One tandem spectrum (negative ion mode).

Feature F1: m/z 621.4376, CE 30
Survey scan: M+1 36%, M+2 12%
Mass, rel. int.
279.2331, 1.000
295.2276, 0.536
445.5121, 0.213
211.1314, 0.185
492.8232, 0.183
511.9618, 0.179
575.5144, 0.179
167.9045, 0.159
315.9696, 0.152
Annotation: Best ion formula, uncertain: C36H61O8-. Retention time: 9.4 min.
Ranked candidates: Daucosterol, CCC(CCC(C)C1CCC2C3CC=C4CC(OC5OC(CO)C(O)C(O)C5O)CCC4(C)C3CCC12C)C(C)C as [M+HCOO]-: 0.35; C=CCCCCCCCC(=O)OCCCC(=O)OC(CC=CCCCCCCCC(=O)OCCCC(=O)O)CCCCCC as [M-H]-: 0.03; none of these: 0.62
Peak formulas, by exact mass: m/z 295.2276 C18H31O3-; m/z 279.2331 C18H31O2-

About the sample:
Species: Helicoverpa armigera
MS platform: Thermo Fusion Tribrid Orbitrap
Method: negative mode
Treatment: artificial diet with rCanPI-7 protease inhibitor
Material: whole larvae
Time: late response (48 h)
Medium: artificial diet
Run details: sample source: Late
Title: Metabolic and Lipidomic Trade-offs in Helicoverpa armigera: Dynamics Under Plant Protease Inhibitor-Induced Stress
